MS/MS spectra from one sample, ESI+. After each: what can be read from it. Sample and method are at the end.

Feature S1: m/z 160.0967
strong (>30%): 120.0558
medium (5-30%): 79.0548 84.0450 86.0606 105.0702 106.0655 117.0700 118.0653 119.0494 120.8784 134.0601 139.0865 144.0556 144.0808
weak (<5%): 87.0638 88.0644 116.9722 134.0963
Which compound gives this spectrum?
C7H14NO3+; most likely C7H13NO3 as [M+H]+. No structure assigned. Much of the strong signal is not assigned to this ion. Retention time: 7.6 min.

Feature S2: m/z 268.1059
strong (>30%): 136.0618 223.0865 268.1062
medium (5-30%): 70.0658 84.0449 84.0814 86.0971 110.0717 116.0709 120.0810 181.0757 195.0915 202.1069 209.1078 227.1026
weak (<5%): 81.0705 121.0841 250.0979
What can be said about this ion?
By mass alone: 136.0618 C5H6N5+, 120.0810 C8H10N+, 116.0709 C5H10NO2+, 110.0717 C5H8N3+, 84.0814 C5H10N+, 84.0449 C4H6NO+. Commonly read as 136.0618 (protonated adenine), though other structures fit. No confident formula. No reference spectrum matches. Retention time: 7.6 min.

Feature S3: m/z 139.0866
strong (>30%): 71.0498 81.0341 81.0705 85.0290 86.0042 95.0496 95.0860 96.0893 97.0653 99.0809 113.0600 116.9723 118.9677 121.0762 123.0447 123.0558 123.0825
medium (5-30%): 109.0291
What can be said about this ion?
Best ion formula, uncertain: C7H11N2O+. Retention time: 7.6 min.

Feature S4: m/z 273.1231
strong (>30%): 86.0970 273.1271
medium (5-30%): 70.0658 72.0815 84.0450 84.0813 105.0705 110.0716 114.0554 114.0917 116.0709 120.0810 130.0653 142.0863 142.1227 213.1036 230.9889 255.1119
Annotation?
Neutral losses: H2O to 255.1119, C2H4O2 to 213.1036. By mass alone: 130.0653 C9H8N+, 120.0810 C8H10N+, 116.0709 C5H10NO2+, 114.0917 C6H12NO+, 114.0554 C5H8NO2+, 110.0716 C5H8N3+, 105.0705 C8H9+, 86.0970 C5H12N+, 84.0813 C5H10N+, 84.0450 C4H6NO+. Commonly read as 130.0653 (indole methylene), 120.0810 (phenylalanine immonium), 110.0716 (histidine immonium), though other structures fit. No confident formula. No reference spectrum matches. Retention time: 7.6 min.

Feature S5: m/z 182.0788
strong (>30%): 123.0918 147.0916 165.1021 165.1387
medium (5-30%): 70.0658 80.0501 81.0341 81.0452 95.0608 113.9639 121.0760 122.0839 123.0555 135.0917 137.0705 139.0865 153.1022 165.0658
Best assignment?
Best ion formula, uncertain: C7H13NNaO3+. A better scan would help confirm this. Much of the strong signal is not assigned to this ion. Retention time: 7.6 min.

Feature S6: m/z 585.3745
strong (>30%): 102.0918 [C5H12NO+] 202.1076 [C9H16NO4+] 585.3752 [C30H53N2O9+ precursor]
medium (5-30%): 70.0658 [C4H8N+] 81.0705 [C6H9+] 84.0814 [C5H10N+] 123.1170 [C9H15+] 128.1072 [C7H14NO+] 145.0496 [C6H9O4+] 284.1862 [C15H26NO4+]
weak (<5%): 184.1704 [C11H22NO+] 228.1231 302.1974 385.2706 402.2115 467.3484 485.3593 [C26H49N2O6+]
Best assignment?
Best ion formula, uncertain: C30H53N2O9+. Retention time: 7.6 min.
Structure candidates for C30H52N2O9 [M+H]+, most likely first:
- CC1(C)CC(OC(=O)CCC(=O)OC2CC(C)(C)N(CCOC(=O)CCC(=O)O)C(C)(C)C2)CC(C)(C)N1CCO (in silico), p=0.10
- other, p=0.90

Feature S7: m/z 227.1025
strong (>30%): 70.0658 [C4H8N+] 86.0970 [C5H12N+] 105.0703 [C8H9+] 116.0709 [C5H10NO2+]
medium (5-30%): 129.1022 [C6H13N2O+ (loss of C4H2O3)] 130.0653 [C9H8N+ (loss of CH7NO4)] 144.0809 170.0602 181.0758 212.1114
weak (<5%): 72.0815 [C4H10N+] 79.0549 84.0813 91.0547 [C7H7+] 142.1059 169.0756 171.0914 175.1187
What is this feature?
C10H15N2O4+; most likely C10H14N2O4 as [M+H]+. No structure assigned. Likely class: Carboxylic acids and derivatives. Retention time: 7.6 min.

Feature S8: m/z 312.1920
strong (>30%): 110.0717 [C5H8N3+] 136.0619 221.1649 [C13H21N2O+ (loss of C2H5NO3)] 266.1864 [C14H24N3O2+ (loss of CH2O2)] 312.1920 [C15H26N3O4+ precursor]
medium (5-30%): 70.0658 [C4H8N+] 72.0815 [C4H10N+] 86.0970 [C5H12N+] 95.0609 [C5H7N2+] 120.0810 [C8H10N+] 137.0666 150.0776 169.1336 [C9H17N2O+] 180.0883 197.1284 [C10H17N2O2+] 199.1080 [C9H15N2O3+] 248.1756 [C14H22N3O+ (loss of CH2O2 + H2O)] 294.1809 [C15H24N3O3+ (loss of H2O)]
Best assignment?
C15H26N3O4+; most likely C15H25N3O4 as [M+H]+. No structure assigned. A better scan would help confirm this. Retention time: 7.6 min.
Structure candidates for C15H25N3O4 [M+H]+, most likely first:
- Val-pro-pro, CC(C)C(N)C(=O)N1CCCC1C(=O)N1CCCC1C(=O)O, p=0.13
- Pro-Val-Pro, CC(C)C(NC(=O)C1CCCN1)C(=O)N1CCCC1C(=O)O, p=0.10
- other, p=0.77

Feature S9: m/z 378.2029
strong (>30%): 70.0658 [C4H8N+]
medium (5-30%): 72.0815 [C4H10N+] 86.0970 [C5H12N+] 116.0709 [C5H10NO2+] 136.0757 [C8H10NO+] 169.1338 [C9H17N2O+] 197.1287 [C10H17N2O2+] 235.1436 [C13H19N2O2+] 279.1340 [C14H19N2O4+ (loss of C5H9NO)] 289.0090
weak (<5%): 84.0814 98.0605 120.0812 178.1334 200.0909 231.0975 233.1309 263.1401
What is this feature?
Tentatively Tyr-Val-Pro, CC(C)C(NC(=O)C(N)Cc1ccc(O)cc1)C(=O)N1CCCC1C(=O)O or a related isomer (C19H27N3O5, [M+H]+). A better scan would help confirm this. Retention time: 7.6 min.
Structure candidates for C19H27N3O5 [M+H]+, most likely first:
- Val-Tyr-Pro, CC(C)C(N)C(=O)NC(Cc1ccc(O)cc1)C(=O)N1CCCC1C(=O)O, p=0.22
- Tyr-Val-Pro, CC(C)C(NC(=O)C(N)Cc1ccc(O)cc1)C(=O)N1CCCC1C(=O)O, p=0.16
- other, p=0.62

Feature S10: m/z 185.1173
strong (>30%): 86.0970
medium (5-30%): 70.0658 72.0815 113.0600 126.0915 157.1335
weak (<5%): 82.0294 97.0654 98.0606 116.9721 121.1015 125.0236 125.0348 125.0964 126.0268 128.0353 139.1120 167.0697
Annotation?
By mass alone: 126.0915 C7H12NO+, 113.0600 C6H9O2+. No confident formula. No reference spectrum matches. Retention time: 7.6 min.

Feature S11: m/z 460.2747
strong (>30%): 72.0815 [C4H10N+] 86.0970 [C5H12N+]
medium (5-30%): 70.0658 [C4H8N+] 84.0450 [C4H6NO+] 84.0814 [C5H10N+] 129.1023 [C6H13N2O+] 143.1180 [C7H15N2O+] 159.0767 [C6H11N2O3+] 171.1129 [C8H15N2O2+] 187.1441 [C9H19N2O2+] 197.1292 [C10H17N2O2+] 228.1343 [C10H18N3O3+] 246.1460 [C10H20N3O4+] 272.1606 [C12H22N3O4+] 290.1708 [C12H24N3O5+] 296.1967 [C15H26N3O3+] 442.2645
weak (<5%): 74.0606 [C3H8NO+]
Best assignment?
C20H38N5O7+; most likely C20H37N5O7 as [M+H]+. No structure assigned. Retention time: 7.6 min.

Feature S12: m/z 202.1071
strong (>30%): 86.0970 [C5H12N+] 143.1179 146.1176 [C7H16NO2+ (loss of C2O2)]
medium (5-30%): 100.0761 [C5H10NO+] 101.0794 109.0764 125.0711 143.0902 147.1168
weak (<5%): 95.0860 96.0449 105.0702 [C8H9+ (loss of CH7NO4)] 107.0608 119.0860 121.0650 133.1013 158.0600 185.1078
Best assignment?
Best ion formula, uncertain: C9H16NO4+. A better scan would help confirm this. Retention time: 7.6 min.

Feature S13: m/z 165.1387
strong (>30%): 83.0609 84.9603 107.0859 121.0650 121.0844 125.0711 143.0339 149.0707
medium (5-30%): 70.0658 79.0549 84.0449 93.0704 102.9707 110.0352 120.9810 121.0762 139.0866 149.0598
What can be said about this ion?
Best ion formula, uncertain: C10H17N2+. A better scan would help confirm this. Much of the strong signal is not assigned to this ion. Retention time: 7.6 min.

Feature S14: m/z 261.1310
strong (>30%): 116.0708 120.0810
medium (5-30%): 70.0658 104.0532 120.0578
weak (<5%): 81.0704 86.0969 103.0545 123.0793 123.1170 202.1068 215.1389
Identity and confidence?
By mass alone: 120.0810 C8H10N+, 116.0708 C5H10NO2+. Commonly read as 120.0810 (phenylalanine immonium), though other structures fit. No confident formula. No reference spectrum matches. Retention time: 7.7 min.

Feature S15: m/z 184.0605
strong (>30%): 125.0235 [C6H5O3+ (loss of C2H5NO)] 184.0605 [C8H10NO4+ precursor]
medium (5-30%): 79.0185 [C5H3O+] 96.0449 [C5H6NO+ (loss of C3H4O3)] 97.0289 [C5H5O2+ (loss of C3H5NO2)] 124.0395 [C6H6NO2+ (loss of C2H4O2)]
weak (<5%): 84.0814 124.0759 138.0549 138.0913 142.0861 142.1227 166.0502 166.0864 166.1056
Which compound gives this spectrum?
Tentatively 5-(acetamidomethyl)furan-2-carboxylic acid, CC(=O)NCc1ccc(C(=O)O)o1 (C8H9NO4, [M+H]+). Likely class: Furans. Retention time: 7.7 min.
Structure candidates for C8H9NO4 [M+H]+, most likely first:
- 5-(acetamidomethyl)furan-2-carboxylic acid, CC(=O)NCc1ccc(C(=O)O)o1, p=0.64
- other, p=0.36

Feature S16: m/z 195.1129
strong (>30%): 70.0658 [C4H8N+] 72.0815 [C4H10N+] 83.0610 [C4H7N2+] 98.0606 [C5H8NO+ (loss of C5H7NO)] 149.0708 [C8H9N2O+ (loss of C2H6O)] 161.0703 [C9H9N2O+ (loss of CH6O)] 169.1338 179.0822 [C9H11N2O2+ (loss of CH4)]
medium (5-30%): 71.0691 81.0705 [C6H9+] 95.0861 [C7H11+] 124.1124 [C8H14N+ (loss of C2HNO2)] 133.0762 [C8H9N2+ (loss of C2H6O2)] 137.0710 [C7H9N2O+ (loss of C3H6O)] 151.0867 [C8H11N2O+ (loss of C2H4O)] 167.0818 [C8H11N2O2+ (loss of C2H4)] 168.0779 179.1174
Annotation?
C10H15N2O2+; most likely C10H14N2O2 as [M+H]+. No structure assigned. A better scan would help confirm this. Retention time: 7.7 min.
Structure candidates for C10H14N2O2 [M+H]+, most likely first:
- O=C1C2CCCN2C(=O)C2CCCN12, p=0.16
- other, p=0.84

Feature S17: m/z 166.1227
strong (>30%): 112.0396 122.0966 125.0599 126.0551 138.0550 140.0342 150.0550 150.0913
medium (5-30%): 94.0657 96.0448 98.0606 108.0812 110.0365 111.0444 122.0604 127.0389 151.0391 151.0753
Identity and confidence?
Best ion formula, uncertain: C10H16NO+. Much of the strong signal is not assigned to this ion. Retention time: 7.7 min.

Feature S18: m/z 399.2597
strong (>30%): 72.0815 [C4H10N+] 86.0970 [C5H12N+] 185.1649 [C10H21N2O+]
medium (5-30%): 70.0658 [C4H8N+] 116.0709 [C5H10NO2+] 175.1190 [C6H15N4O2+] 187.1077 [C8H15N2O3+] 189.1235 [C8H17N2O3+] 213.1597 [C11H21N2O2+] 229.1548 [C11H21N2O3+] 268.1658 [C13H22N3O3+] 288.2027
weak (<5%): 84.0814 159.1126 [C7H15N2O2+] 171.1491 201.1234 271.1760 312.2276
What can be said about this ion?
C19H35N4O5+; most likely C19H34N4O5 as [M+H]+. No structure assigned. A better scan would help confirm this. Retention time: 7.7 min.

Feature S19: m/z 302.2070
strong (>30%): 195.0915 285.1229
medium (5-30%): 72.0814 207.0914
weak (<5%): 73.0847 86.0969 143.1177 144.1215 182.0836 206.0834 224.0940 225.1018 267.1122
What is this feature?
C14H28N3O4+; most likely C14H27N3O4 as [M+H]+. No structure assigned. Much of the strong signal is not assigned to this ion. Retention time: 7.7 min.

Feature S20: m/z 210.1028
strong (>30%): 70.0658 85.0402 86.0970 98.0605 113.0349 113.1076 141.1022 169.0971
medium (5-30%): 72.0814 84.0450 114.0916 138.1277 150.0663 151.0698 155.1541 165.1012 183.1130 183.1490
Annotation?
By mass alone: 86.0970 C5H12N+. Commonly read as 86.0970 (leucine or isoleucine immonium), though other structures fit. No confident formula. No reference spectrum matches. Retention time: 7.7 min.

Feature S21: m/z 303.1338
strong (>30%): 195.0917 [C13H11N2+] 285.1232 [C16H17N2O3+ (loss of H2O)] 303.1338 [C16H19N2O4+ precursor]
medium (5-30%): 207.0916 [C14H11N2+ (loss of C2H8O4)] 225.1022 [C14H13N2O+ (loss of C2H6O3)]
weak (<5%): 72.0814 [C4H10N+] 86.0970 143.1180 144.1216 182.0838 206.0838 224.0944 267.1126
Which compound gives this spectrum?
Tentatively Aspergillspin B, OCC(O)C(O)CC(O)c1nccc2c1[nH]c1ccccc12 (C16H18N2O4, [M+H]+). Retention time: 7.7 min.
Structure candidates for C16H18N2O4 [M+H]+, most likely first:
- Aspergillspin B, OCC(O)C(O)CC(O)c1nccc2c1[nH]c1ccccc12, p=0.61
- other, p=0.39

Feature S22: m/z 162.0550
strong (>30%): 162.0549 [C9H8NO2+ precursor]
medium (5-30%): 84.0450 120.0559 133.0524 [C8H7NO+•] 134.0602 [C8H8NO+ (loss of CO)]
weak (<5%): 102.0555 106.0657 [C7H8N+ (loss of C2O2)] 116.0709 116.9722 118.0654 [C8H8N+ (loss of CO2)] 120.0807 120.8786 125.0235 130.0501 139.0872 144.0653 144.0807 160.0759
Best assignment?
Best ion formula, uncertain: C9H8NO2+. Retention time: 7.7 min.

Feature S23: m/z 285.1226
strong (>30%): 169.0760 [C11H9N2+] 285.1235 [C16H17N2O3+ precursor]
medium (5-30%): 70.0658 [C4H8N+] 73.0290 [C3H5O2+] 86.0970 195.0917 [C13H11N2+ (loss of C3H6O3)] 207.0922 [C14H11N2+ (loss of C2H6O3)] 267.1113
weak (<5%): 72.0814 [C4H10N+] 84.0449 [C4H6NO+] 84.0813 [C5H10N+] 120.0810 [C8H10N+] 122.0604 [C7H8NO+] 142.1228 145.0495 202.1075 219.0922 [C15H11N2+ (loss of CH6O3)] 249.1023 [C16H13N2O+ (loss of 2 H2O)]
Best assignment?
C16H17N2O3+; most likely C16H16N2O3 as [M+H]+. No structure assigned. Retention time: 7.8 min.
Structure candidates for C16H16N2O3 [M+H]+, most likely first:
- 4-benzo[g]quinoxalin-3-ylbutane-1,2,3-triol, OCC(O)C(O)Cc1cnc2cc3ccccc3cc2n1, p=0.12
- 5-(9H-pyrido[3,4-b]indol-1-yl)pent-4-ene-1,2,3-triol, OCC(O)C(O)C=Cc1nccc2c1[nH]c1ccccc12, p=0.12
- other, p=0.76

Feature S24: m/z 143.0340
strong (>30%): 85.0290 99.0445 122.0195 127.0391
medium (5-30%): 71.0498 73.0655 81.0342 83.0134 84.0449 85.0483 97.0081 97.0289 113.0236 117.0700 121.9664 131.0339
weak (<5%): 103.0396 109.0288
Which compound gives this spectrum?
The ion is C6H7O4+. Retention time: 7.8 min.

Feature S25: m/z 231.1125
strong (>30%): 99.0557 [C4H7N2O+] 107.0495 [C7H7O+] 215.1178
medium (5-30%): 82.0657 [C5H8N+] 86.0970 91.0547 [C7H7+] 99.0921 [C5H11N2+] 120.0810 [C8H10N+] 127.0503 [C5H7N2O2+] 162.0547 [C9H8NO2+ (loss of C4H7N)] 187.1229 [C12H15N2+ (loss of CO2)] 205.0976 [C11H13N2O2+ (loss of C2H2)] 215.0829
weak (<5%): 84.0813 [C5H10N+] 108.0448 [C6H6NO+] 131.0342 160.0755 [C10H10NO+ (loss of C3H5NO)] 187.0861
Annotation?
Best ion formula, uncertain: C13H15N2O2+. This spectrum alone may not be enough to confirm it. Retention time: 7.8 min.
Structure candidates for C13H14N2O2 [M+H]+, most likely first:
- N-[(4-hydroxyphenyl)methyl]-1-methylpyrrole-2-carboxamide, Cn1cccc1C(=O)NCc1ccc(O)cc1, p=0.11
- other, p=0.89

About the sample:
Instrument: Q Exactive
Run type: medium control
Extract: methanol
Medium: YMS
Project: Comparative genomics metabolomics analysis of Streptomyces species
